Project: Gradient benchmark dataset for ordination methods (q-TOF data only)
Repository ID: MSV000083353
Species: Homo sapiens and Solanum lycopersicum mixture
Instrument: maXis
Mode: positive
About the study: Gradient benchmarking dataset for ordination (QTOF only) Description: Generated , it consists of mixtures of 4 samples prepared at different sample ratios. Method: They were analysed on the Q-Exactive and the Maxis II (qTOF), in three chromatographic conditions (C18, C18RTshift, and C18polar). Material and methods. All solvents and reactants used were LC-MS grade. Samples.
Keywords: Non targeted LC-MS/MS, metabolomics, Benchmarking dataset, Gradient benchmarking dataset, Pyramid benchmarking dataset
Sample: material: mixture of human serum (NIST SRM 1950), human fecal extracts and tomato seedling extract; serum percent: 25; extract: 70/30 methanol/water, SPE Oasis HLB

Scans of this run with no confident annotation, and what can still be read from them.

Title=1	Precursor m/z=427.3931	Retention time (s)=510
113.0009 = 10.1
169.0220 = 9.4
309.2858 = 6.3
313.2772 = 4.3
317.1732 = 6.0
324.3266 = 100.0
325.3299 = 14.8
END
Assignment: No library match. Formula candidates: C25H51N2O3+ (score 0.37, explains 36%).

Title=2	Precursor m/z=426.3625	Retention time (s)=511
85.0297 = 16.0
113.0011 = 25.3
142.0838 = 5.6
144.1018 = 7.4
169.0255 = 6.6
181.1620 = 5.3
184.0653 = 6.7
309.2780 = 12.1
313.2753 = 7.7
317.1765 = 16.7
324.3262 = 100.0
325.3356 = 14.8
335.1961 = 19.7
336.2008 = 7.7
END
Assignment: The ion is C25H48NO4+. This scan alone may not settle the call.

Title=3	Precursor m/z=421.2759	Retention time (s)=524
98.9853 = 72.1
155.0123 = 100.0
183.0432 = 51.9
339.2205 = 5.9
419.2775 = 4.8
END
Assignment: Ion formula probably C21H42O6P+. Estimated probability 0.58.
Peaks:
  98.9853 H4O4P+
  155.0123 C3H8O5P+
  183.0432 C5H12O5P+

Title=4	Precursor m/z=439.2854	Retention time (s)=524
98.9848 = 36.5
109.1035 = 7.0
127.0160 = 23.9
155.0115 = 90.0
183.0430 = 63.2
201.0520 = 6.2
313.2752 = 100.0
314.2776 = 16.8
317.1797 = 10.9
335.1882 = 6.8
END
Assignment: Tentatively CCCCCCCCCCCCCCCC(=O)OCC(O)COP(=O)(O)OCC or a related isomer (C21H43O7P, [M+H]+). Estimated probability 0.53.
Peaks:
  98.9848 H4O4P+
  127.0160 C2H8O4P+
  155.0115 C3H8O5P+
  183.0430 C5H12O5P+
  313.2752 C19H37O3+
Ranked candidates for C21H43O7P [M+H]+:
  CCCCCCCCCCCCCCCC(=O)OCC(O)COP(=O)(O)OCC (0.40)
  CCCCCCCCCCCCCCCC(=O)OCC(O)COP(=O)(OC)OC (0.07)
  something else (0.53)

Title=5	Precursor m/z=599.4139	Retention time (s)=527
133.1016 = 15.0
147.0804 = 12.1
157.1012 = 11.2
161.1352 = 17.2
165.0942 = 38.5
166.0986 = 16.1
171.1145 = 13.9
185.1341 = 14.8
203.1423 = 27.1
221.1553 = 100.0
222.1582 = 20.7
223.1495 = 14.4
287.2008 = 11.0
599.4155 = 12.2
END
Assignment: Ion formula probably C40H55O4+. This scan alone may not settle the call. Estimated probability 0.75.
Peaks:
  133.1016 C10H13+
  185.1341 C14H17+
  221.1553 C14H21O2+
  223.1495 C17H19+
  287.2008 C19H27O2+
  599.4155 C40H55O4+ precursor

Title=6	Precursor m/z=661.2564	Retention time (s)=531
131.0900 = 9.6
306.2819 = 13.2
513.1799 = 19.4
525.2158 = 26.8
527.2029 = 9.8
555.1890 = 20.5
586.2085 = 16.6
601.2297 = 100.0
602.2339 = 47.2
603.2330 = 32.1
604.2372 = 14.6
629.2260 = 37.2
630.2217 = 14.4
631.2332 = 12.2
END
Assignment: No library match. No formula scored well.

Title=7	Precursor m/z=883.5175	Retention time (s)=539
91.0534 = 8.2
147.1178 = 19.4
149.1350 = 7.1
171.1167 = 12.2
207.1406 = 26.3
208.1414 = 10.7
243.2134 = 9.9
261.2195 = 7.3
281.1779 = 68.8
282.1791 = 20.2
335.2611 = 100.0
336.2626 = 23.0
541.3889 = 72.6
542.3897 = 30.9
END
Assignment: Ion formula probably C46H75O16+. Another ion of the same compound would help confirm this.

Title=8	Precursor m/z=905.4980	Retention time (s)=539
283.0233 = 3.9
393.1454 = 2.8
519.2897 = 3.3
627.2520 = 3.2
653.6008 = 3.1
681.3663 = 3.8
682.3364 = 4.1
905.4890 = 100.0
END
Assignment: Ion formula probably C46H74NaO16+. This scan alone may not settle the call.

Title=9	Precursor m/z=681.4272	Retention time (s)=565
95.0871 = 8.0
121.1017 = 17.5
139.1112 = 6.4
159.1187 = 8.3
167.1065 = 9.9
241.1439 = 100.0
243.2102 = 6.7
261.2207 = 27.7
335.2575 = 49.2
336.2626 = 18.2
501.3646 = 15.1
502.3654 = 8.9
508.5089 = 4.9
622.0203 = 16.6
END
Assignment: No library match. No formula scored well. Low-mass fragments fit 159.1187 C12H15+, 121.1017 C9H13+, 95.0871 C7H11+.

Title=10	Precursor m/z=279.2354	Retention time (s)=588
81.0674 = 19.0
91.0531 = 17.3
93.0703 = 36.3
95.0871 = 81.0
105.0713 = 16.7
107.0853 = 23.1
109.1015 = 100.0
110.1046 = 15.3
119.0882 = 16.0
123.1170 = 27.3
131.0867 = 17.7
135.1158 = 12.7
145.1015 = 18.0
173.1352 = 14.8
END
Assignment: Probably FA 18:3, C18H30O2, as [M+H]+. Estimated probability 0.79.
Peaks:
  93.0703 C7H9+
  95.0871 C7H11+
  105.0713 C8H9+
  107.0853 C8H11+
  109.1015 C8H13+
  123.1170 C9H15+
  131.0867 C10H11+
  145.1015 C11H13+

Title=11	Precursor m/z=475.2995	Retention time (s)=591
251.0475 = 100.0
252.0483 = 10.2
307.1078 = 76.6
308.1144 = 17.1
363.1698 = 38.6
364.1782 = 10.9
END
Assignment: The ion is C28H44O4P+. This scan alone may not settle the call.

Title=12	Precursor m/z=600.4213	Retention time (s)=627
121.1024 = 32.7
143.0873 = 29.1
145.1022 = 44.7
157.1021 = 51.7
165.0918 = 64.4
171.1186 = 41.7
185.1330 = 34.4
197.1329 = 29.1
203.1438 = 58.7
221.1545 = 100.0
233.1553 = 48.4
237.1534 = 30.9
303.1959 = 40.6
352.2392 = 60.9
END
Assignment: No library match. No formula scored well. Low-mass fragments fit 171.1186 C13H15+, 157.1021 C12H13+, 145.1022 C11H13+, 143.0873 C11H11+, 121.1024 C9H13+.

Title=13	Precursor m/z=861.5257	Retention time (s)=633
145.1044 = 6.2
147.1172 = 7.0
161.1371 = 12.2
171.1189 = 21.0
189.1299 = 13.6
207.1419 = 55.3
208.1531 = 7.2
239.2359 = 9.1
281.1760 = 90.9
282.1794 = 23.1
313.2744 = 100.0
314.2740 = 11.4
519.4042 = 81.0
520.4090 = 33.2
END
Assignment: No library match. No formula scored well. Low-mass fragments fit 171.1189 C13H15+, 147.1172 C11H15+.

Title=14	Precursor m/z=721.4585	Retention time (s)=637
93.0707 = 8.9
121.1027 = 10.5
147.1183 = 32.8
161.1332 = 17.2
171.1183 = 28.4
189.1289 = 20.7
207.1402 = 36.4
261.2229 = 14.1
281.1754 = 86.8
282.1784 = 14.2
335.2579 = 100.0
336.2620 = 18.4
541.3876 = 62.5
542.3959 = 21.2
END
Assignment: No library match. No formula scored well. Low-mass fragments fit 171.1183 C13H15+, 161.1332 C12H17+, 147.1183 C11H15+, 121.1027 C9H13+, 93.0707 C7H9+.

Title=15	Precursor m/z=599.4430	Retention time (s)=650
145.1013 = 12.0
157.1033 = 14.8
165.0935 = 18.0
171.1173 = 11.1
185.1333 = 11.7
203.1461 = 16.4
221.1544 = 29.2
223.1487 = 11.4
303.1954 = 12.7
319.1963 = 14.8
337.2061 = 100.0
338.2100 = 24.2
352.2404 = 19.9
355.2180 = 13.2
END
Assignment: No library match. No formula scored well. Low-mass fragments fit 171.1173 C13H15+, 145.1013 C11H13+.

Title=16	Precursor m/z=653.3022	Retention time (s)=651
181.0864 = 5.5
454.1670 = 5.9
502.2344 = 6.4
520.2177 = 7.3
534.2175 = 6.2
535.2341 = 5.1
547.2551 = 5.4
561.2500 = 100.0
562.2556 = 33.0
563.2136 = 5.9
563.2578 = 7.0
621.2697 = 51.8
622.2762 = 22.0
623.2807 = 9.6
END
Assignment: Ion C37H41N4O7+, likely [M+H]+ of C37H40N4O7; structure open.

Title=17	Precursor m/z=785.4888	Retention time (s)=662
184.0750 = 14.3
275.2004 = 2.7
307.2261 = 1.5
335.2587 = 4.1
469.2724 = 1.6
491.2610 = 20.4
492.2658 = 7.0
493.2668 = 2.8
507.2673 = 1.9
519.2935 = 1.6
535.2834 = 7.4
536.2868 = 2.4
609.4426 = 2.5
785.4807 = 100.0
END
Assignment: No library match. No formula scored well.

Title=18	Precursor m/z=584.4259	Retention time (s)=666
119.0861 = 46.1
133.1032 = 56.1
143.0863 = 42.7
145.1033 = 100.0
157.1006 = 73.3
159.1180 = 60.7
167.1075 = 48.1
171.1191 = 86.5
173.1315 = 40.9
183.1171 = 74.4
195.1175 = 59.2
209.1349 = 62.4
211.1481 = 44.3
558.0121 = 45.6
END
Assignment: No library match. No formula scored well. Low-mass fragments fit 159.1180 C12H15+, 143.0863 C11H11+, 119.0861 C9H11+.

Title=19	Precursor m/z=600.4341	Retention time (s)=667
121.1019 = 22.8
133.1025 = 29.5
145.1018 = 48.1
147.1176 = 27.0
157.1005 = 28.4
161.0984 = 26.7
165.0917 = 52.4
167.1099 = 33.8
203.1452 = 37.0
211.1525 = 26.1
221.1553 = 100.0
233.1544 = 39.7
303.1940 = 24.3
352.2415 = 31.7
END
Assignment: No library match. No formula scored well. Low-mass fragments fit 147.1176 C11H15+, 145.1018 C11H13+, 133.1025 C10H13+, 121.1019 C9H13+.

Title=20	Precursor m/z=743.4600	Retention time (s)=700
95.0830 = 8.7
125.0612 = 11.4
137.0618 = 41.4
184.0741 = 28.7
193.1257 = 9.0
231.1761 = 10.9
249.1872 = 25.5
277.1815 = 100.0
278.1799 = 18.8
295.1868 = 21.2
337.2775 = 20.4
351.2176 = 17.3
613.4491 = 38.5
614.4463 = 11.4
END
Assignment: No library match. No formula scored well. Low-mass fragments fit 125.0612 C7H9O2+.

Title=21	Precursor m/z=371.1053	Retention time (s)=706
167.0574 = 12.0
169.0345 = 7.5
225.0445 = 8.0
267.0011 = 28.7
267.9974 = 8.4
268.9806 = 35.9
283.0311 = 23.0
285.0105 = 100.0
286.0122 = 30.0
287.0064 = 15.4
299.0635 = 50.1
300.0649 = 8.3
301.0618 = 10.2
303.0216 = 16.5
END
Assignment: Likely siloxane background ion. Estimated probability 0.95.

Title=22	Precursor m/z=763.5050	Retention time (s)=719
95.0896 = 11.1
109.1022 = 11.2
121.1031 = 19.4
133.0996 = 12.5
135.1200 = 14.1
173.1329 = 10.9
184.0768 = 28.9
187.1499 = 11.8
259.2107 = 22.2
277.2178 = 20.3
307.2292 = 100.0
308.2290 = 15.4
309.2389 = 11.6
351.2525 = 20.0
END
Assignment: Ion formula probably C43H71O11+.

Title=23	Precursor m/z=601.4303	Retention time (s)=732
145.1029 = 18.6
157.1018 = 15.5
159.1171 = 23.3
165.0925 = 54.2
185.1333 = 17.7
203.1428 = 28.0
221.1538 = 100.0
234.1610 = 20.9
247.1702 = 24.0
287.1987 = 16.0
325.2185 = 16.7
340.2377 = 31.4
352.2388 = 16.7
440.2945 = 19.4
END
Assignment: Ion formula probably C40H57O4+. Estimated probability 0.79.
Peaks:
  145.1029 C11H13+
  157.1018 C12H13+
  159.1171 C12H15+
  165.0925 C10H13O2+
  185.1333 C14H17+
  221.1538 C14H21O2+
  247.1702 C16H23O2+
  325.2185 C22H29O2+
  440.2945 C28H40O4+•

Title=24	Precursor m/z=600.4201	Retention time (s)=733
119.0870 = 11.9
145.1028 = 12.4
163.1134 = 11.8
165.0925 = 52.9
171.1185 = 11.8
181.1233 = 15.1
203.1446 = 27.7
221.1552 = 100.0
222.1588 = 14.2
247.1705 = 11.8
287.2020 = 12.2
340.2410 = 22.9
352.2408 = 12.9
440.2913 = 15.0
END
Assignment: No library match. No formula scored well. Low-mass fragments fit 171.1185 C13H15+, 163.1134 C11H15O+, 145.1028 C11H13+, 119.0870 C9H11+.

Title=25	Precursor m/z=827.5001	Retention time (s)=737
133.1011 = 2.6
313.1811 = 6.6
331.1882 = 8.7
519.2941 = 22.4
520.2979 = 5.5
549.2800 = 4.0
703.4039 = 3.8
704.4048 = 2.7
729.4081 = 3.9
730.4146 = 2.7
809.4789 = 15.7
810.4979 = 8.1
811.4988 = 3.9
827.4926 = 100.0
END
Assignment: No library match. No formula scored well. Low-mass fragments fit 133.1011 C10H13+.

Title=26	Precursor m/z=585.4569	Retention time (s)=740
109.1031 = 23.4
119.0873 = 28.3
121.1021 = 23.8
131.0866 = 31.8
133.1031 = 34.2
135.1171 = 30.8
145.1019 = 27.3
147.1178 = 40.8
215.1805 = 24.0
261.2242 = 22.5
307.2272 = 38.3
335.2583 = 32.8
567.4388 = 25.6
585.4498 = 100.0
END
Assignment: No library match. No formula scored well. Low-mass fragments fit 147.1178 C11H15+, 145.1019 C11H13+, 135.1171 C10H15+, 131.0866 C10H11+, 121.1021 C9H13+.

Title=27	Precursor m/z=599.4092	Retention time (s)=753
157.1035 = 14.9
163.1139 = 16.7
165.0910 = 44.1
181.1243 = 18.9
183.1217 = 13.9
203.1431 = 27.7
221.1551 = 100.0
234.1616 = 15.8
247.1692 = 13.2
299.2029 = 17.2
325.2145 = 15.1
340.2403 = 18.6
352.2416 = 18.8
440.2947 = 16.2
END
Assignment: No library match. No formula scored well.

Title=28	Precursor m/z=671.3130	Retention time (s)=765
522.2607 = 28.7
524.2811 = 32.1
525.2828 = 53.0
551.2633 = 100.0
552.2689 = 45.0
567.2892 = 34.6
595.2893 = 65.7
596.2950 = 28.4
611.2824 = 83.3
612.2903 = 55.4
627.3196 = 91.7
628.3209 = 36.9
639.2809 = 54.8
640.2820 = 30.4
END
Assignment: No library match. No formula scored well. Neutral losses: CO2 to 627.3196.

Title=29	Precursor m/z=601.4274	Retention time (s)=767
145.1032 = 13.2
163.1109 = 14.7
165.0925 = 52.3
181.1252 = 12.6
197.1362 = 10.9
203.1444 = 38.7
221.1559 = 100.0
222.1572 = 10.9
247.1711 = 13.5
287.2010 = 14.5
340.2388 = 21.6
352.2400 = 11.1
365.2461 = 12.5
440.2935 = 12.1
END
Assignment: Ion formula probably C40H57O4+. Estimated probability 0.79.
Peaks:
  165.0925 C10H13O2+
  203.1444 C14H19O+
  221.1559 C14H21O2+
  247.1711 C16H23O2+
  287.2010 C19H27O2+
  352.2400 C24H32O2+•
  440.2935 C28H40O4+•
